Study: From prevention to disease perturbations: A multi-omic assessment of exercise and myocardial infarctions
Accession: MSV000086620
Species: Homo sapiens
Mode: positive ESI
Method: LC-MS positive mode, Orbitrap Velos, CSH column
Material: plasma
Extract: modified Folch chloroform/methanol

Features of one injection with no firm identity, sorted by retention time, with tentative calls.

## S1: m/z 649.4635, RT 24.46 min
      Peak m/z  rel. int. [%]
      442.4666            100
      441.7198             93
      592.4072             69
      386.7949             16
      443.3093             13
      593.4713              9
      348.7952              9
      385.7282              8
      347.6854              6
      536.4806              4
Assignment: Best ion formula, uncertain: C42H64O3P+. What was isolated is the M+2 isotope of that ion.

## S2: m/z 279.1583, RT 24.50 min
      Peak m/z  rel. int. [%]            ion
      149.0232            100 C8H5O3+ (loss of C8H18O)
Assignment: Ion C16H23O4+, likely [M+H]+ of C16H22O4; structure open. Class: Benzene and substituted derivatives. This scan alone may not settle the call. Estimated probability 0.81.
Structure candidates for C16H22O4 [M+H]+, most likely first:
- 25% Dibutyl phthalate, CCCCOC(=O)c1ccccc1C(=O)OCCCC
- 7% Diisobutyl phthalate, CC(C)COC(=O)c1ccccc1C(=O)OCC(C)C
- 5% Octyl hydrogen phthalate, CCCCCCCCOC(=O)c1ccccc1C(=O)O
- 63% other

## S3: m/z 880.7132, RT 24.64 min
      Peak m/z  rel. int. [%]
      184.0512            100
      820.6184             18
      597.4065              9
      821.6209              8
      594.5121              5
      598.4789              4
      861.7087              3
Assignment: A weak lead: PC O-44:4, C52H98NO7P, [M+H]+. This scan alone may not settle the call. Estimated probability 0.68.

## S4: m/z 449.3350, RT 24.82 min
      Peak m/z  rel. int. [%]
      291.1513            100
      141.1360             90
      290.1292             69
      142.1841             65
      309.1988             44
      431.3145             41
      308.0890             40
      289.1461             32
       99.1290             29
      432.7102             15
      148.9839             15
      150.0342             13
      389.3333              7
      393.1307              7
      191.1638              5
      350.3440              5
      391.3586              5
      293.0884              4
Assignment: Best ion formula, uncertain: C26H45N2O4+. This scan alone may not settle the call. Some main peaks are unassigned, so the spectrum may be mixed.

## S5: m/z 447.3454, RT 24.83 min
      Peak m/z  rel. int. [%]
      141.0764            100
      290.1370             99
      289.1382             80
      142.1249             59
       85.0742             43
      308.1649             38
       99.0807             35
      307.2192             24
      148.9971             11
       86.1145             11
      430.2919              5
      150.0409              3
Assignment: Best ion formula, uncertain: C28H47O4+. Some main peaks are unassigned, so the spectrum may be mixed.

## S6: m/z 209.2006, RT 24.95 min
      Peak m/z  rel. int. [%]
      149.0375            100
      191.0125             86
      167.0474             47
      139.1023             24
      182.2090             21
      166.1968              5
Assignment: Ion formula C13H25N2+; adduct and structure open. This scan alone may not settle the call. Some main peaks are unassigned, so the spectrum may be mixed.

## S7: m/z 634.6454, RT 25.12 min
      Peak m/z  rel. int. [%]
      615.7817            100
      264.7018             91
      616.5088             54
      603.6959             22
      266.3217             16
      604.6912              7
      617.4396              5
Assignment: Likely inorganic or metal-containing ion. This scan alone may not settle the call. Estimated probability 0.64.

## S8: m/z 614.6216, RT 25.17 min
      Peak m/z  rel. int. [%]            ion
      264.2682            100     C18H34N+
      614.6227             19 C42H80NO+ (precursor)
Assignment: A weak lead: Cer 42:1;O2, C42H83NO3, [M+H-2H2O]+. Estimated probability 0.59.

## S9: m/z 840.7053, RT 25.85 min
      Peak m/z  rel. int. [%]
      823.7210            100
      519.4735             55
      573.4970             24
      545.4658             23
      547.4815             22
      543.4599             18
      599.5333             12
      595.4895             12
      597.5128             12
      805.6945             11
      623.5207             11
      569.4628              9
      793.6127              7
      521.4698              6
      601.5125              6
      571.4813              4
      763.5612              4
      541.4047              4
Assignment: Best ion formula, uncertain: C53H94NO6+.

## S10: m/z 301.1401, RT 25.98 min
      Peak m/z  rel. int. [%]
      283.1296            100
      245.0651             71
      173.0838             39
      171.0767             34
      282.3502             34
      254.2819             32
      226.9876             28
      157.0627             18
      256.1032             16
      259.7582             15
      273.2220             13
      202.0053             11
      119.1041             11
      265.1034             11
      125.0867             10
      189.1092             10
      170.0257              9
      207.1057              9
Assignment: Best ion formula, uncertain: C16H22NaO4+. This scan alone may not settle the call.

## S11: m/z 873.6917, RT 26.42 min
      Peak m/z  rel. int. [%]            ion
      873.6934            100 C55H94NaO6+ (precursor)
      593.4543             10
      569.4548              8
      595.4706              8
       97.0783              6
      617.4543              6  C39H62NaO4+
      547.4721              6    C35H63O4+
      597.4855              6
      645.4854              5  C41H66NaO4+
      571.4722              5    C37H63O4+
      623.5023              4
      619.4701              4
      575.5031              4    C37H67O4+
      573.4871              4
      594.4578              3
      591.4385              3
      596.4735              2
      570.4583              2
Assignment: Best ion formula, uncertain: C55H94NaO6+.

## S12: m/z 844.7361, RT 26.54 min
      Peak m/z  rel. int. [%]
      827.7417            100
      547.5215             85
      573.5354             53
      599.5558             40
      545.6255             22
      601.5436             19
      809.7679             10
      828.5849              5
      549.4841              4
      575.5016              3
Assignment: Ion formula C53H98NO6+; adduct and structure open. This scan alone may not settle the call.

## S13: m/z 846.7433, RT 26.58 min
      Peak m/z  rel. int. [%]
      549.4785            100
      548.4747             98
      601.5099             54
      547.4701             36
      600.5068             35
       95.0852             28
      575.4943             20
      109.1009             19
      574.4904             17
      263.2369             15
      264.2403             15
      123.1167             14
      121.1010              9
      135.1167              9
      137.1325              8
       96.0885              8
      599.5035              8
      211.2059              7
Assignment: Ion formula C53H98NO6+; adduct and structure open. What was isolated is the M+2 isotope of that ion.

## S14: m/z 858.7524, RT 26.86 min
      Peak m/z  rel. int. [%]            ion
      841.7463            100
      561.5096             65    C33H69O6+
      599.5025             47    C39H67O4+
      587.4993             14
      573.5098             12    C34H69O6+
      559.5673             12
      823.7383              9
      563.4921              8
      601.5163              8    C39H69O4+
      575.5259              3
      585.5005              3
Assignment: Best ion formula, uncertain: C54H100NO6+. Estimated probability 0.77.

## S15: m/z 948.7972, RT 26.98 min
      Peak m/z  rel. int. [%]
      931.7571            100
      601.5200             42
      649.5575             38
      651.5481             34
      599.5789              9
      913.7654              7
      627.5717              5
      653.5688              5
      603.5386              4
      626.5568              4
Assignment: Ion formula C61H106NO6+; adduct and structure open.

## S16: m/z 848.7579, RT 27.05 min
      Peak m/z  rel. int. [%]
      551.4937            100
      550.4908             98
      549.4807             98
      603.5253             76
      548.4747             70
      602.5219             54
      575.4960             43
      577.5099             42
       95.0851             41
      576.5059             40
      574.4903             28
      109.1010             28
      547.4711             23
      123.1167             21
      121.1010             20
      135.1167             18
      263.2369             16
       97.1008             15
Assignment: Ion formula C53H100NO6+; adduct and structure open. What was isolated is the M+2 isotope of that ion.

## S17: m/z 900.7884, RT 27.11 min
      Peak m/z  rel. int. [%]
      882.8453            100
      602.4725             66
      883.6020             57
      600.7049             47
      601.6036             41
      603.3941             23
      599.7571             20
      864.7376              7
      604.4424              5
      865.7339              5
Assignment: Best ion formula, uncertain: C57H104NO6+. What was isolated is the M+2 isotope of that ion.

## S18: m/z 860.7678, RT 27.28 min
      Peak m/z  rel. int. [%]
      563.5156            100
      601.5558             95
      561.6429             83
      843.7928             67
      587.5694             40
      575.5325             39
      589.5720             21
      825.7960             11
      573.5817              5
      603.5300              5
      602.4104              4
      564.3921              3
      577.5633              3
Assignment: Best ion formula, uncertain: C54H102NO6+.

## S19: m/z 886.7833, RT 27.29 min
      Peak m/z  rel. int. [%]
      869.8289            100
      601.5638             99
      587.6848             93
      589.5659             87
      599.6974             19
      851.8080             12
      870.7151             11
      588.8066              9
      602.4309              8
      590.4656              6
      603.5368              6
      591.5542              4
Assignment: Best ion formula, uncertain: C56H104NO6+. Some main peaks are unassigned, so the spectrum may be mixed.

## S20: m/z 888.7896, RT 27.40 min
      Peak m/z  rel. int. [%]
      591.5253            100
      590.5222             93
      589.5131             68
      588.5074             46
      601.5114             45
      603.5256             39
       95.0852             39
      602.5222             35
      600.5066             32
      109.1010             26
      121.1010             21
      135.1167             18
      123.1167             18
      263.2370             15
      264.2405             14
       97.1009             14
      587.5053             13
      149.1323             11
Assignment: Ion formula C56H104NO6+; adduct and structure open. What was isolated is the M+2 isotope of that ion.

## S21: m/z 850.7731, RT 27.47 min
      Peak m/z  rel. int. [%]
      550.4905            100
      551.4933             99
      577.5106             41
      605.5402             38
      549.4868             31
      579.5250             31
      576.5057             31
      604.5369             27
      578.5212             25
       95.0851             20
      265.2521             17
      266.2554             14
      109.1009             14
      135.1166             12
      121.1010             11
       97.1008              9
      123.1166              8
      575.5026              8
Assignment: Best ion formula, uncertain: C53H102NO6+. What was isolated is the M+2 isotope of that ion.

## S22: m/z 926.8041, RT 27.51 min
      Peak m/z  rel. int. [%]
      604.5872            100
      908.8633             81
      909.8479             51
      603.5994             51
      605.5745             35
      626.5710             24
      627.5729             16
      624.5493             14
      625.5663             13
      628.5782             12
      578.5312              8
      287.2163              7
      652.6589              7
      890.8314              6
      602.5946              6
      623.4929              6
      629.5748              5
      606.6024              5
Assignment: Best ion formula, uncertain: C59H106NO6+. What was isolated is the M+2 isotope of that ion.

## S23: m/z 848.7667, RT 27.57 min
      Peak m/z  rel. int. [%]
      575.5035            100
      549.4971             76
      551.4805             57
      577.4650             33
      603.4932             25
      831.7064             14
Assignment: Ion C53H102NO6+, likely [M+NH4]+ of C53H98O6; structure open.

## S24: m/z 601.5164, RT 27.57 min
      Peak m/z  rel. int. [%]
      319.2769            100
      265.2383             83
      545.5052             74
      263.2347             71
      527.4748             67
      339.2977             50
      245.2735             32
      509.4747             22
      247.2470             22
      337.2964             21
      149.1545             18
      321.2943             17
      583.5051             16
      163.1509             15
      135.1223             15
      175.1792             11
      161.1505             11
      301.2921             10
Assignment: Best ion formula, uncertain: C39H69O4+. Some main peaks are unassigned, so the spectrum may be mixed.

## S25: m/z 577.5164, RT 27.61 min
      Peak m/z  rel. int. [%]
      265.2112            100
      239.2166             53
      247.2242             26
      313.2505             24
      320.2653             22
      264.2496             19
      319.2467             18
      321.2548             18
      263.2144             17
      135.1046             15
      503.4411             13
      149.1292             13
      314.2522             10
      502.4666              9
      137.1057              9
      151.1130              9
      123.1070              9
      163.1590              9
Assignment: Ion formula C37H69O4+; adduct and structure open. This scan alone may not settle the call. Some main peaks are unassigned, so the spectrum may be mixed.
